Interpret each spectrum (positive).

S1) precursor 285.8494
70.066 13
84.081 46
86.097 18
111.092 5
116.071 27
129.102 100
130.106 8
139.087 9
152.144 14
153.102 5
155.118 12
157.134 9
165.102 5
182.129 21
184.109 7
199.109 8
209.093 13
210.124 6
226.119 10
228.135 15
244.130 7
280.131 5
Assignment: Low-mass fragments fit 84.081 C5H10N+, 70.066 C4H8N+. Often a marker: 84.081 (lysine or pipecolate immonium); isomers are possible. It comes off at 2.8 min.

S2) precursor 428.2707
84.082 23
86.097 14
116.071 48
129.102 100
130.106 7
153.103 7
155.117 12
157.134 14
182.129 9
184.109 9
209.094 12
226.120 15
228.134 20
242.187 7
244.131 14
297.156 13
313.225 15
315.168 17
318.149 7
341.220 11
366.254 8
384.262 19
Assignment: Low-mass fragments fit 116.071 C5H10NO2+, 86.097 C5H12N+, 84.082 C5H10N+. Often a marker: 84.082 (lysine or pipecolate immonium); isomers are possible. It comes off at 2.8 min.

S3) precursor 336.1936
72.081 33 C4H10N+
84.082 11 C5H10N+
86.096 19 C5H12N+
110.071 45 C5H8N3+
120.081 48 C8H10N+
129.103 14
130.066 5 C9H8N+
143.118 100 C7H15N2O+ (loss of C10H11NO3)
144.118 6
147.112 5 C6H15N2O2+ (loss of C11H11NO2)
156.075 12 C6H10N3O2+ (loss of C11H16O2)
159.093 18
166.086 41 C9H12NO2+ (loss of C8H14N2O2)
170.063 5
171.112 11 C8H15N2O2+ (loss of C9H11NO2)
183.151 5
211.143 7 C11H19N2O2+ (loss of C6H7NO2)
223.158 6
225.172 6
228.134 5 C10H18N3O3+ (loss of C7H8O)
237.121 6 C12H17N2O3+ (loss of C5H9NO)
253.168 12
Assignment: [M+H]+ of C17H25N3O4; a weak lead is Ala-Val-Phe, CC(N)C(=O)NC(C(=O)NC(Cc1ccccc1)C(=O)O)C(C)C or something close to it. Class: Polypeptides. Estimated probability 0.52. It comes off at 2.9 min.
Ranked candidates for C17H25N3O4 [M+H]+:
- Ala-Val-Phe, CC(N)C(=O)NC(C(=O)NC(Cc1ccccc1)C(=O)O)C(C)C: 0.24
- Val-Ala-Phe, CC(NC(=O)C(N)C(C)C)C(=O)NC(Cc1ccccc1)C(=O)O: 0.07
- none of these: 0.69

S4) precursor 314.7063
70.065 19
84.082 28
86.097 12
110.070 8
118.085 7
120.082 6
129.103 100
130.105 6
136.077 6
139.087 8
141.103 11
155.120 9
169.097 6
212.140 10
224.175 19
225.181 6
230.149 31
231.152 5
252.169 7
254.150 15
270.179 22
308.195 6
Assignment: Low-mass fragments fit 86.097 C5H12N+, 84.082 C5H10N+, 70.065 C4H8N+. Often a marker: 84.082 (lysine or pipecolate immonium), 70.065 (proline immonium); isomers are possible. It comes off at 2.9 min.

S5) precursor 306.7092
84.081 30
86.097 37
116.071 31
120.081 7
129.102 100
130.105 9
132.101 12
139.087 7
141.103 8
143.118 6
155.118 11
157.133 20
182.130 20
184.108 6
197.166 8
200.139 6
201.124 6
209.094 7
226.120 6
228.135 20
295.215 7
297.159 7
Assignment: Low-mass fragments fit 86.097 C5H12N+, 84.081 C5H10N+. Often a marker: 86.097 (leucine or isoleucine immonium), 84.081 (lysine or pipecolate immonium); isomers are possible. It comes off at 2.9 min.

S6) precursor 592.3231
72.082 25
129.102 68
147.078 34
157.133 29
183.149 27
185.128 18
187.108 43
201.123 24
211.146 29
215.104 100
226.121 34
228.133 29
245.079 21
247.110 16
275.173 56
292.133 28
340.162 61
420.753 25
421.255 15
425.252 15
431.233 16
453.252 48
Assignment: No annotation. It comes off at 3.0 min.

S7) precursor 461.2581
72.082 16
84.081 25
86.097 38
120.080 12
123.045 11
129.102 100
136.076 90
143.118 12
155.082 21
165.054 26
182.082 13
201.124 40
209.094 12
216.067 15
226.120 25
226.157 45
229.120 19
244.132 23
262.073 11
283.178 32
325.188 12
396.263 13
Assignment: Low-mass fragments fit 86.097 C5H12N+, 84.081 C5H10N+, 72.082 C4H10N+. Often a marker: 86.097 (leucine or isoleucine immonium), 84.081 (lysine or pipecolate immonium); isomers are possible. It comes off at 3.1 min.

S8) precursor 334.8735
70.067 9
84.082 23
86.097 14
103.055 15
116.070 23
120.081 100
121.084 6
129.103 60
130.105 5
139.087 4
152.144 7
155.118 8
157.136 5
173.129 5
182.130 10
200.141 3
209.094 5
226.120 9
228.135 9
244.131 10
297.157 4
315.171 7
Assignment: Low-mass fragments fit 120.081 C8H10N+, 116.070 C5H10NO2+, 103.055 C8H7+, 86.097 C5H12N+, 84.082 C5H10N+. Often a marker: 120.081 (phenylalanine immonium), 84.082 (lysine or pipecolate immonium); isomers are possible. It comes off at 3.1 min.

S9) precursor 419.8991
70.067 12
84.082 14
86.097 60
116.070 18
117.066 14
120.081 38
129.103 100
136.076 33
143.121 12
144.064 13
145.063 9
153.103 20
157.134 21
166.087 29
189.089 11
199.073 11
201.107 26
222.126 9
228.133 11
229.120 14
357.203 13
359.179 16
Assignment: Low-mass fragments fit 157.134 C8H17N2O+, 120.081 C8H10N+, 116.070 C5H10NO2+, 86.097 C5H12N+. Often a marker: 120.081 (phenylalanine immonium), 86.097 (leucine or isoleucine immonium); isomers are possible. It comes off at 3.3 min.

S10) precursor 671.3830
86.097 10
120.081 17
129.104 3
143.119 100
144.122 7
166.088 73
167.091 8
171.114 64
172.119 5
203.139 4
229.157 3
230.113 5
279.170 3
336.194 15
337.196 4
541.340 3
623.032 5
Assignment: Tentative composition C34H51N6O8+. This ion alone may not settle the call. It comes off at 3.4 min.

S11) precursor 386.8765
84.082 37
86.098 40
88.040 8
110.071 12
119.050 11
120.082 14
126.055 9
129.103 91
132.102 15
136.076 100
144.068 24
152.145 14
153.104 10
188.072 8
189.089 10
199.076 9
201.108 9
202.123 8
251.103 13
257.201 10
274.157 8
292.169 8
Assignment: Low-mass fragments fit 88.040 C3H6NO2+, 84.082 C5H10N+. Often a marker: 84.082 (lysine or pipecolate immonium); isomers are possible. It comes off at 3.4 min.

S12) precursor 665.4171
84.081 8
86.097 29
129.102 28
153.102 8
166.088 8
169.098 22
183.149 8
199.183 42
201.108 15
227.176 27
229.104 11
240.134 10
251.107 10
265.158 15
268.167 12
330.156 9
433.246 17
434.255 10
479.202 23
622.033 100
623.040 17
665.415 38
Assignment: Low-mass fragments fit 86.097 C5H12N+, 84.081 C5H10N+. Often a marker: 86.097 (leucine or isoleucine immonium); isomers are possible. It comes off at 3.5 min.

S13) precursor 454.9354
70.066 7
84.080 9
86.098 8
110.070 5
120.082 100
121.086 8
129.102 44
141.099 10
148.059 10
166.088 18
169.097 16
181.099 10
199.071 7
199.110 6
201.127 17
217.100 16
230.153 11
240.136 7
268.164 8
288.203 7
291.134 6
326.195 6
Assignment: Low-mass fragments fit 84.080 C5H10N+, 70.066 C4H8N+. It comes off at 3.5 min.

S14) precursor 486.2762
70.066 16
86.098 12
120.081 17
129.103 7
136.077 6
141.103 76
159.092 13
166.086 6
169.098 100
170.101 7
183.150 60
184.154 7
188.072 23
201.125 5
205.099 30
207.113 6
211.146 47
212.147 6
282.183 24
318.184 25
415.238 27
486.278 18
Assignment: Formula candidates: C27H40N3O3S+ (score 0.12, explains 97%). Low-mass fragments fit 120.081 C8H10N+, 86.098 C5H12N+, 70.066 C4H8N+. Often a marker: 120.081 (phenylalanine immonium), 70.066 (proline immonium); isomers are possible. It comes off at 3.5 min.

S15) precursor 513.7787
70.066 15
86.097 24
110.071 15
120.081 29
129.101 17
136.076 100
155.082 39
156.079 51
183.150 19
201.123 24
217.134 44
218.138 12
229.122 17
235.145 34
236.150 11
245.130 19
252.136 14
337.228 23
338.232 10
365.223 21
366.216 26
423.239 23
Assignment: Low-mass fragments fit 120.081 C8H10N+, 86.097 C5H12N+. Often a marker: 120.081 (phenylalanine immonium), 86.097 (leucine or isoleucine immonium); isomers are possible. It comes off at 3.5 min.

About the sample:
Species: Homo sapiens
MS platform: maXis
Study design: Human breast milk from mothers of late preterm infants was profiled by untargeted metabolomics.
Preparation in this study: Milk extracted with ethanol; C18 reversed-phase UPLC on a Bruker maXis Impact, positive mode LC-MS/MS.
Sample: clinical group: healthy; extract: ethanol; material: breast milk; method: C18 RP-UPLC, positive mode, Bruker maXis Impact
